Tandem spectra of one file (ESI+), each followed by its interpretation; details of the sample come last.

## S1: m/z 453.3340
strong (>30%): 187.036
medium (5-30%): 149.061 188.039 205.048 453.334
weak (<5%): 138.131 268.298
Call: Ion formula probably C28H46NaO3+. RT 10.2 min.
Ranked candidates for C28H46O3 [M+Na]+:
- Cc1c(O)cc2c(c1C=O)OC(C)(CCCC(C)CCCC(C)CCCC(C)C)CC2, p=0.11
- Cc1cc(O)c(C=O)c2c1OC(C)(CCCC(C)CCCC(C)CCCC(C)C)CC2, p=0.10
- CC(=O)c1c(O)ccc2c1OC(C)(CCCC(C)CCCC(C)CCCC(C)C)CC2, p=0.06
- CC(=O)c1cc2c(cc1O)OC(C)(CCCC(C)CCCC(C)CCCC(C)C)CC2, p=0.04
- none of these, p=0.69
Assigned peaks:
- 149.061 C9H9O2+
- 187.036 C9H8NaO3+
- 453.334 C28H46NaO3+ (precursor)

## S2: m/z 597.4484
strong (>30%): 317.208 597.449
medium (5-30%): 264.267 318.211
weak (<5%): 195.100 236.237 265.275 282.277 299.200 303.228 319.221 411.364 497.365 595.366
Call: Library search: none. Formula candidates: C33H61N2O7+, score 0.13. RT 10.1 min.

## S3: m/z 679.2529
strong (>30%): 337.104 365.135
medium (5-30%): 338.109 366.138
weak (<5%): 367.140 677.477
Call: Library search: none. Formula candidates: C40H39O10+, score 0.12. RT 10.0 min.

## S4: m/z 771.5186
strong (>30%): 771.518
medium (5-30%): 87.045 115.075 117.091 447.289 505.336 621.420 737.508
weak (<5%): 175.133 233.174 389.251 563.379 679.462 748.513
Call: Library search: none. Formula: undetermined. Low-mass fragments fit 87.045 C4H7O2+. RT 9.8 min.

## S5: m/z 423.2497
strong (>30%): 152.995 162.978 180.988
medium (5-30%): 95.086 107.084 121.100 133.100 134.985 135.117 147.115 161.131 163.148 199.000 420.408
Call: [M+H]+ of C20H39O7P; a weak lead is dibutyl 2-dibutoxyphosphorylbutanedioate, CCCCOC(=O)CC(C(=O)OCCCC)P(=O)(OCCCC)OCCCC or something close to it. RT 10.2 min.
Ranked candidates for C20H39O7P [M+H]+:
- dibutyl 2-dibutoxyphosphorylbutanedioate, CCCCOC(=O)CC(C(=O)OCCCC)P(=O)(OCCCC)OCCCC, p=0.36
- (1,4-dioctoxy-1,4-dioxobutan-2-yl)phosphonic acid, CCCCCCCCOC(=O)CC(C(=O)OCCCCCCCC)P(=O)(O)O, p=0.13
- none of these, p=0.51
Assigned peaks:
- 95.086 C7H11+
- 107.084 C8H11+
- 121.100 C9H13+
- 133.100 C10H13+
- 134.985 C3H4O4P+
- 135.117 C10H15+
- 152.995 C3H6O5P+
- 161.131 C12H17+
- 162.978 C4H4O5P+
- 163.148 C12H19+
- 180.988 C4H6O6P+
- 199.000 C4H8O7P+

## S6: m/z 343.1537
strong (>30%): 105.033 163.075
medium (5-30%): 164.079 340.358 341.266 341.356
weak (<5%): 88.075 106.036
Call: Tentatively Di(propylene glycol) dibenzoate, CC(COCC(C)OC(=O)c1ccccc1)OC(=O)c1ccccc1 (C20H22O5, [M+H]+). Class: Benzene and substituted derivatives. RT 9.8 min.
Ranked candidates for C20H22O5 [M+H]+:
- Di(propylene glycol) dibenzoate, CC(COCC(C)OC(=O)c1ccccc1)OC(=O)c1ccccc1, p=0.60
- 2-(2-benzoyloxypropoxy)propyl benzoate, CC(COC(=O)c1ccccc1)OCC(C)OC(=O)c1ccccc1, p=0.11
- 3-(3-benzoyloxypropoxy)propyl benzoate, O=C(OCCCOCCCOC(=O)c1ccccc1)c1ccccc1, p=0.10
- 2-(1-benzoyloxypropan-2-yloxy)propyl benzoate, CC(COC(=O)c1ccccc1)OC(C)COC(=O)c1ccccc1, p=0.09
- none of these, p=0.10
Assigned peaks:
- 105.033 C7H5O+
- 163.075 C10H11O2+

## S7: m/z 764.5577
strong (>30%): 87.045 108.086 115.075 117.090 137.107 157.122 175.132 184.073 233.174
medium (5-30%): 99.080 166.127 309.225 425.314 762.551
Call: A weak lead: PC O-36:6, C44H78NO7P, [M+H]+. A better scan would help confirm this. RT 9.6 min.
Assigned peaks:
- 87.045 C4H7O2+
- 99.080 C6H11O+
- 115.075 C6H11O2+
- 117.090 C6H13O2+
- 157.122 C9H17O2+
- 175.132 C9H19O3+
- 184.073 C5H15NO4P+
- 233.174 C12H25O4+

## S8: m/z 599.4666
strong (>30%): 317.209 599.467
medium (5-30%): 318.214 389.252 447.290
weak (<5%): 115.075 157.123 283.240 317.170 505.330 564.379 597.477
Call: Ion formula probably C36H64NaO5+. A better scan would help confirm this. RT 10.4 min.
Assigned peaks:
- 115.075 C6H11O2+
- 157.123 C9H17O2+
- 317.170 C17H26NaO4+
- 599.467 C36H64NaO5+ (precursor)

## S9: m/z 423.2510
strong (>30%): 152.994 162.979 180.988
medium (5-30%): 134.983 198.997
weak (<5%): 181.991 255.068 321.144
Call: Likely formula C20H39O7P ([M+H]+, ion C20H40O7P+). A better scan would help confirm this. RT 10.1 min.
Ranked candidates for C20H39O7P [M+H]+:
- dibutyl 2-dibutoxyphosphorylbutanedioate, CCCCOC(=O)CC(C(=O)OCCCC)P(=O)(OCCCC)OCCCC, p=0.30
- (1,4-dioctoxy-1,4-dioxobutan-2-yl)phosphonic acid, CCCCCCCCOC(=O)CC(C(=O)OCCCCCCCC)P(=O)(O)O, p=0.11
- none of these, p=0.59
Assigned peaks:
- 134.983 C3H4O4P+
- 152.994 C3H6O5P+
- 162.979 C4H4O5P+
- 180.988 C4H6O6P+
- 321.144 C14H26O6P+

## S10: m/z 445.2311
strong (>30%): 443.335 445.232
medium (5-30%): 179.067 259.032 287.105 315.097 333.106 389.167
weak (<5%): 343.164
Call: Ion formula probably C20H39NaO7P+. RT 10.1 min.

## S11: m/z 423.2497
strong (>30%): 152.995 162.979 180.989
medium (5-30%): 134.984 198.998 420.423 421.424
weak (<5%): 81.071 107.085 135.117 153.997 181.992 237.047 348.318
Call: Tentatively dibutyl 2-dibutoxyphosphorylbutanedioate, CCCCOC(=O)CC(C(=O)OCCCC)P(=O)(OCCCC)OCCCC (C20H39O7P, [M+H]+). Class: Organic phosphonic acids and derivatives. RT 10.3 min.
Ranked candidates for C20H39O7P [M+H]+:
- dibutyl 2-dibutoxyphosphorylbutanedioate, CCCCOC(=O)CC(C(=O)OCCCC)P(=O)(OCCCC)OCCCC, p=0.62
- none of these, p=0.38
Assigned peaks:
- 134.984 C3H4O4P+
- 135.117 C10H15+
- 152.995 C3H6O5P+
- 162.979 C4H4O5P+
- 180.989 C4H6O6P+
- 198.998 C4H8O7P+

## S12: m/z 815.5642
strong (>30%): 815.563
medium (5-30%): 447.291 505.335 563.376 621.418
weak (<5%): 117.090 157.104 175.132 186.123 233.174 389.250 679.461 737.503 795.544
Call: Ion formula probably C46H81NaO8P+. Another ion of the same compound would help confirm this. RT 9.9 min.
Assigned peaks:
- 117.090 C6H13O2+
- 175.132 C9H19O3+
- 233.174 C12H25O4+
- 737.503 C40H75NaO8P+ loss of C6H6
- 815.563 C46H81NaO8P+ (precursor)

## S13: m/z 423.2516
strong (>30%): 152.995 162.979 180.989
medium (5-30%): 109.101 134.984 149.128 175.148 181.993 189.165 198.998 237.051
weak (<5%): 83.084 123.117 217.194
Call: Likely formula C20H39O7P ([M+H]+, ion C20H40O7P+). A better scan would help confirm this. RT 10.2 min.
Ranked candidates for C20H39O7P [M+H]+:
- dibutyl 2-dibutoxyphosphorylbutanedioate, CCCCOC(=O)CC(C(=O)OCCCC)P(=O)(OCCCC)OCCCC, p=0.30
- (1,4-dioctoxy-1,4-dioxobutan-2-yl)phosphonic acid, CCCCCCCCOC(=O)CC(C(=O)OCCCCCCCC)P(=O)(O)O, p=0.11
- none of these, p=0.59
Assigned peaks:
- 109.101 C8H13+
- 123.117 C9H15+
- 134.984 C3H4O4P+
- 152.995 C3H6O5P+
- 162.979 C4H4O5P+
- 175.148 C13H19+
- 180.989 C4H6O6P+
- 189.165 C14H21+
- 237.051 C8H14O6P+

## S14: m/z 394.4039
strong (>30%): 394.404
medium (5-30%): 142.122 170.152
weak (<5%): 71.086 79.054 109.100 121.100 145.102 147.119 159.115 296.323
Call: Likely formula C26H51NO ([M+H]+, ion C26H52NO+). A better scan would help confirm this. RT 10.2 min.
Assigned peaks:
- 71.086 C5H11+
- 79.054 C6H7+
- 109.100 C8H13+
- 121.100 C9H13+
- 142.122 C8H16NO+
- 170.152 C10H20NO+
- 394.404 C26H52NO+ (precursor)

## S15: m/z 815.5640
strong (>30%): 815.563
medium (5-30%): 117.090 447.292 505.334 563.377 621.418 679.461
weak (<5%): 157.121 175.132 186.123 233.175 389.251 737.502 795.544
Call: Ion formula probably C46H81NaO8P+. Another ion of the same compound would help confirm this. RT 9.8 min.
Assigned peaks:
- 117.090 C6H13O2+
- 157.121 C9H17O2+
- 175.132 C9H19O3+
- 233.175 C12H25O4+
- 815.563 C46H81NaO8P+ (precursor)

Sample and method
Organism or sample type: Homo sapiens
Instrument: maXis
Study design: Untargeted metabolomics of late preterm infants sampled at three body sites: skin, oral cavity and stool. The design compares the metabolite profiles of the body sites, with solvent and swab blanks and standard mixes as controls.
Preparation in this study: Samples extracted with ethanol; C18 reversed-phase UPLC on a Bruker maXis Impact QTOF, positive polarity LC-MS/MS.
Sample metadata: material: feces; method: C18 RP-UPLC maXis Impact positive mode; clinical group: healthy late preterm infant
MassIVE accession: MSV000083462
